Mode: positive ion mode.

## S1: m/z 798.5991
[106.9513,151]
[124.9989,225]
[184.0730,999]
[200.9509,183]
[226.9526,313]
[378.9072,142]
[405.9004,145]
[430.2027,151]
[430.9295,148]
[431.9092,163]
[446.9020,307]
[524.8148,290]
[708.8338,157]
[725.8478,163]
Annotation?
Likely formula C45H84NO8P ([M+H]+, ion C45H85NO8P+). Some main peaks are unassigned, so the spectrum may be mixed. Retention time: 9.4 min.

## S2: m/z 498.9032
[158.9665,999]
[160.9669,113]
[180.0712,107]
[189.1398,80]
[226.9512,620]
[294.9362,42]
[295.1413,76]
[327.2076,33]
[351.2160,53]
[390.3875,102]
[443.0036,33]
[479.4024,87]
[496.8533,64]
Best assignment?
Reads as inorganic or metal-containing ion. Retention time: 9.1 min.

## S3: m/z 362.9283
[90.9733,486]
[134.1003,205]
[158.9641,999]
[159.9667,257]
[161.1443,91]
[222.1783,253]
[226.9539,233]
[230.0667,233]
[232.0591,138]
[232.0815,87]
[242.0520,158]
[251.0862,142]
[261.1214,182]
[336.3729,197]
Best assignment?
Reads as inorganic or metal-containing ion. A better scan would help confirm this. Retention time: 10.4 min.

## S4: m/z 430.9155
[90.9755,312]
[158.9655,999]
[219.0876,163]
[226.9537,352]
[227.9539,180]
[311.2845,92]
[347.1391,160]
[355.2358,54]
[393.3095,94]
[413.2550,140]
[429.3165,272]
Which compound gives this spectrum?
Reads as inorganic or metal-containing ion. A better scan would help confirm this. Retention time: 9.1 min.

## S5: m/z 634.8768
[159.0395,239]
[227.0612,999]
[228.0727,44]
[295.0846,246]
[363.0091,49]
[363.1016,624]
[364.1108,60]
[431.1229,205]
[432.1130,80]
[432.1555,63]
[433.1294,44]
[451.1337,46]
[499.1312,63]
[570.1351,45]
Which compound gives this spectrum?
Reads as inorganic or metal-containing ion. A better scan would help confirm this. Retention time: 9.9 min.

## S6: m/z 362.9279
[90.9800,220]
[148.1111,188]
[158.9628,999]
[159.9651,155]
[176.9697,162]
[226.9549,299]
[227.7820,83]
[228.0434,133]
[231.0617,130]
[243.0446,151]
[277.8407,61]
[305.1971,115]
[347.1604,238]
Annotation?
Probably not a sample metabolite as such: salt cluster ion, C5H5O10Na6+. A better scan would help confirm this. Retention time: 9.8 min.

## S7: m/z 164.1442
[94.0782,151]
[106.0660,168] C7H8N+ (C4H10 lost)
[108.0801,121] C7H10N+ (C4H8 lost)
[120.0783,223]
[121.0850,163]
[132.0741,124]
[134.0576,131]
[134.0968,999] C9H12N+ (C2H6 lost)
[135.1031,851]
[136.8976,163]
[148.1039,134]
[149.1186,151]
[149.1378,124]
[164.1413,252] C11H18N+ (precursor)
Best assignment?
Tentative composition C11H18N+. A better scan would help confirm this. Retention time: 9.8 min.

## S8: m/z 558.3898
[98.0973,54] C6H12N+
[104.1072,369] C5H14NO+
[105.1095,102]
[161.0076,49]
[200.9572,53]
[232.0690,57] C7H16NNaO4P+
[291.2231,54]
[313.0759,50]
[319.1229,56]
[499.3189,999] C25H49NaO6P+ (C3H9N lost)
[500.3179,169]
[501.3120,62]
[514.3329,50]
[558.3929,136] C28H58NNaO6P+ (precursor)
Which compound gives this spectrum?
Tentatively the lipid LPC O-20:1 (C28H58NO6P, [M+Na]+). Retention time: 7.1 min.

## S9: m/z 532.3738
[104.1081,316] C5H14NO+
[181.9907,114]
[184.0666,100]
[220.9268,107]
[262.9077,142]
[300.9194,100]
[314.8978,98]
[324.8890,101]
[350.9020,100]
[373.2267,103]
[433.1888,105]
[473.3003,999] C23H47NaO6P+ (C3H9N lost)
[474.3008,291]
[532.3738,343] C26H56NNaO6P+ (precursor)
Annotation?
Tentatively the lipid LPC O-18:0 (C26H56NO6P, [M+Na]+). Retention time: 6.9 min.

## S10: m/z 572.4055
[104.1084,276] C5H14NO+
[147.9815,102]
[228.9598,116]
[282.9148,90]
[291.1450,92]
[307.1112,94]
[316.2214,102]
[366.9037,96]
[386.2509,104]
[449.3143,113] C27H46O3P+
[513.2683,102]
[513.3336,999] C26H51NaO6P+ (C3H9N lost)
[514.3323,565]
[515.3340,186]
Which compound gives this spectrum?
Tentative composition C29H60NNaO6P+. Retention time: 7.4 min.
Ranked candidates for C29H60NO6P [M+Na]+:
CCCCCCCCCCCCCCCCCCOCC1(COP(=O)([O-])OCC[N+](C)(C)C)CCCO1 0.33
2-acetyloxydocosyl 2-(trimethylazaniumyl)ethyl phosphate, CCCCCCCCCCCCCCCCCCCCC(COP(=O)([O-])OCC[N+](C)(C)C)OC(C)=O 0.06
other 0.61

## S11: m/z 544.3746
[104.1068,536] C5H14NO+
[105.1123,54]
[116.1310,55]
[146.9823,86]
[158.9635,79]
[184.0715,111]
[451.2694,53]
[474.2925,53] C22H46NNaO6P+ (C5H10 lost)
[485.2987,999] C24H47NaO6P+ (C3H9N lost)
[485.4394,66]
[486.3049,393]
[487.3070,116]
[509.3818,57]
[544.3696,59] C27H56NNaO6P+ (precursor)
What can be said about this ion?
Likely formula C27H56NO6P ([M+Na]+, ion C27H56NNaO6P+). Retention time: 7.0 min.

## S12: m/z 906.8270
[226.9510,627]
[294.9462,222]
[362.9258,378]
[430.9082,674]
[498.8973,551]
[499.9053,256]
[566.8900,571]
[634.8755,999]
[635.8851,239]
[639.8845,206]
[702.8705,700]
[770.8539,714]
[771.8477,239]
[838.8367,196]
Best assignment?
Probably not a sample metabolite as such: salt cluster ion, C13H13O26Na14+. A better scan would help confirm this. Retention time: 10.5 min.

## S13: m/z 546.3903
[104.1061,462] C5H14NO+
[128.9550,83]
[146.9814,109] C2H5NaO4P+
[173.0798,131]
[263.9158,84]
[349.1710,93] C14H31NaO6P+
[485.3946,88]
[486.2983,88]
[487.1940,121]
[487.3168,999] C24H49NaO6P+ (C3H9N lost)
[488.3185,484]
[489.3307,110] C24H51NaO6P+ (C3H7N lost)
[509.0910,93]
[546.3872,158] C27H58NNaO6P+ (precursor)
What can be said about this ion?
Likely formula C27H58NO6P ([M+Na]+, ion C27H58NNaO6P+). Likely class: Glycerophospholipids. Retention time: 7.1 min.
Ranked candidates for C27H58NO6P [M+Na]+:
Edelfosine, CCCCCCCCCCCCCCCCCCOCC(COP(=O)([O-])OCC[N+](C)(C)C)OC 0.49
PC(O-1:0/O-18:0), CCCCCCCCCCCCCCCCCCOC(COC)COP(=O)([O-])OCC[N+](C)(C)C 0.03
other 0.48

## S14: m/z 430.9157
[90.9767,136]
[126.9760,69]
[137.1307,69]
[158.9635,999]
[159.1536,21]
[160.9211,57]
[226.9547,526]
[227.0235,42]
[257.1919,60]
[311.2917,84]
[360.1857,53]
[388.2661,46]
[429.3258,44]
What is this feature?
Reads as inorganic or metal-containing ion. Retention time: 10.8 min.

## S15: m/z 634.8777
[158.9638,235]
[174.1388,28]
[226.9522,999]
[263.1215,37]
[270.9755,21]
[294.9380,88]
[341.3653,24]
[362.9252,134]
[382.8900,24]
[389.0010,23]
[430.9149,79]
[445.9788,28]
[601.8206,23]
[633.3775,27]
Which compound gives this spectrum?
Reads as inorganic or metal-containing ion. Retention time: 10.5 min.

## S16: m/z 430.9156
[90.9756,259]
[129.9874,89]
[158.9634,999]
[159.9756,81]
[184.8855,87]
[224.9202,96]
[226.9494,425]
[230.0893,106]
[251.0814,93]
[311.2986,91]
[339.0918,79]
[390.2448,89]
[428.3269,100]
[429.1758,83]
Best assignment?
Reads as inorganic or metal-containing ion. Retention time: 9.7 min.

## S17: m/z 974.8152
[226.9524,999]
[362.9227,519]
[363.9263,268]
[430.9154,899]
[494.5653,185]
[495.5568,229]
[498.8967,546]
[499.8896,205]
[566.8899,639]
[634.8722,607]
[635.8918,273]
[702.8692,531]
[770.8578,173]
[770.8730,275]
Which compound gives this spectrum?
Tentative composition C63H108NO6+. Some main peaks are unassigned, so the spectrum may be mixed. Retention time: 10.6 min.

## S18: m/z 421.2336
[119.0571,112]
[141.0842,197]
[146.9824,999]
[147.0045,138]
[166.9833,100]
[202.9333,102]
[203.0400,215]
[205.0452,100]
[221.0560,742]
[241.1777,110]
[288.9138,130]
[321.1440,762] C12H27NaO6P+
[322.1457,209]
[421.2311,640] C18H39NaO7P+ (precursor)
Identity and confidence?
Tentatively Tri(butoxyethyl)phosphate, CCCCOCCOP(=O)(OCCOCCCC)OCCOCCCC (C18H39O7P, [M+Na]+). Likely class: Organic phosphoric acids and derivatives. Retention time: 6.6 min.
Ranked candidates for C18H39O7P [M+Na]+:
Tri(butoxyethyl)phosphate, CCCCOCCOP(=O)(OCCOCCCC)OCCOCCCC 0.65
other 0.35

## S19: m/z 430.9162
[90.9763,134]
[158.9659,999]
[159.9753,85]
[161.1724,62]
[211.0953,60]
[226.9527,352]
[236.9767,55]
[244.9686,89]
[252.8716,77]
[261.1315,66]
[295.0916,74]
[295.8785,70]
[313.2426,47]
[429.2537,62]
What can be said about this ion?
Reads as inorganic or metal-containing ion. Retention time: 10.2 min.

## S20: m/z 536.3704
[104.0549,108]
[104.1067,709] C5H14NO+
[125.0005,151] C2H6O4P+
[141.1284,95] C9H17O+
[184.0733,999]
[185.0697,122]
[214.9180,100]
[249.0737,105]
[262.9194,134]
[354.3628,110]
[365.1508,121]
[416.2101,93]
[422.2041,93]
[536.3760,205]
Identity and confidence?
Tentatively the lipid LPC 19:1 (C27H54NO7P, [M+H]+). Retention time: 6.7 min.

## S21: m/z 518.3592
[104.1072,280] C5H14NO+
[105.1106,47]
[146.9821,61]
[220.9363,32]
[231.0389,34]
[242.9469,30]
[415.2571,43] C20H41NaO5P+
[459.2850,999] C22H45NaO6P+ (C3H9N lost)
[460.2908,299]
[461.2796,55]
[462.2872,30]
[515.3254,111]
[516.3227,107]
[518.3549,40] C25H54NNaO6P+ (precursor)
What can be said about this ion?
Likely formula C25H54NO6P ([M+Na]+, ion C25H54NNaO6P+). Retention time: 6.6 min.

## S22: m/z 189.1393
[92.9730,176]
[100.9573,203]
[106.0635,139] C7H8N+ (C5H9N lost)
[118.0465,148]
[128.9587,97]
[129.0763,160]
[131.0737,148]
[134.0949,999] C9H12N+ (C3H5N lost)
[149.1176,799]
[150.1280,154] C10H16N+ (C2HN lost)
[158.0951,139] C11H12N+ (CH5N lost)
[160.1184,88]
[173.1122,164]
[174.1131,127]
What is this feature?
Tentative composition C12H17N2+. A better scan would help confirm this. Retention time: 10.7 min.

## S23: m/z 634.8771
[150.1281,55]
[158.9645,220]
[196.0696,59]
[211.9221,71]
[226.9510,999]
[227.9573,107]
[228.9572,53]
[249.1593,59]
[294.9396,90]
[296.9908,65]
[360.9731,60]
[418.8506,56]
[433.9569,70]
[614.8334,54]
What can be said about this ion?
Reads as inorganic or metal-containing ion. A better scan would help confirm this. Retention time: 9.5 min.

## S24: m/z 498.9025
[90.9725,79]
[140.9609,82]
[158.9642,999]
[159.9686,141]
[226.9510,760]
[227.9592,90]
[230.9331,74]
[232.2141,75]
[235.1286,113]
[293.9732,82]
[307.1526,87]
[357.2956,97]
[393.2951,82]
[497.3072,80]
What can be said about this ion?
Reads as inorganic or metal-containing ion. Retention time: 9.6 min.

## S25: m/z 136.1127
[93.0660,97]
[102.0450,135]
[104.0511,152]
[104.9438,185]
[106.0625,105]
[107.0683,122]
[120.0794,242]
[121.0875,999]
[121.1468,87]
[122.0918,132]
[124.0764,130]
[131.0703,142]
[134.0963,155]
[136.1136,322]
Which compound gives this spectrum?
Composition C9H14N+; not identified further. A better scan would help confirm this. Retention time: 8.6 min.

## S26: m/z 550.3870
[104.1058,230] C5H14NO+
[158.9604,114]
[184.0715,999] C5H15NO4P+
[184.1071,109] C6H19NO3P+
[185.0720,147]
[221.0540,123] C8H14O5P+
[342.2731,98]
[367.3114,182]
[381.2435,103] C18H38O6P+
[386.1046,107]
[436.8416,118]
[485.3152,122]
[548.3564,125]
[550.3822,383] C28H57NO7P+ (precursor)
Which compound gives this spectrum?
Tentatively the lipid LPC 20:1 or its isomer PC O-20:1 (C28H56NO7P, [M+H]+). Retention time: 6.9 min.

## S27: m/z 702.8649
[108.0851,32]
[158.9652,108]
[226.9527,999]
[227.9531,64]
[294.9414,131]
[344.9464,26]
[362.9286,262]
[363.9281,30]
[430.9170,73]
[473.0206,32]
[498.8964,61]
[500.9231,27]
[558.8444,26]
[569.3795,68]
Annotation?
Probably not a sample metabolite as such: salt cluster ion, C7H14O21P2Na9+. A better scan would help confirm this. Retention time: 10.4 min.

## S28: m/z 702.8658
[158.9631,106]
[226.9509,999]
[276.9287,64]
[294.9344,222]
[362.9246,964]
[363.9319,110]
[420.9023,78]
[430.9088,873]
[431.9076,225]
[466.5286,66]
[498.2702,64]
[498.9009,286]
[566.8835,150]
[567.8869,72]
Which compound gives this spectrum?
Probably not a sample metabolite as such: salt cluster ion, C10H6O16F6Na9+. Retention time: 9.9 min.

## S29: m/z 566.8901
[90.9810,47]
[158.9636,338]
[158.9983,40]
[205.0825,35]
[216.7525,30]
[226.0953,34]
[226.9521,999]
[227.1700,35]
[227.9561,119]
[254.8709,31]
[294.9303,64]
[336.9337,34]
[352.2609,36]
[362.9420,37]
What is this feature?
Probably not a sample metabolite as such: salt cluster ion, C8O8F12Na5+. Retention time: 9.8 min.

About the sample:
Species named by the depositors: Scleractinia
Mass spectrometer: maXis
Preparation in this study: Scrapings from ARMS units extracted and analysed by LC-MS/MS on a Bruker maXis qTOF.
Study design: Scrapings from autonomous reef monitoring structures (ARMS) deployed around Papua New Guinea along a known pH gradient were profiled by LC-MS. The study aims to relate the metabolomes of the reef communities to the pH gradient.
Sample: method: maXis qTOF LC-MS; material: ARMS unit scrapings; setting: coral reef with pH gradient, Papua New Guinea
Dataset: Papua New Guinea pH gradient ARMS
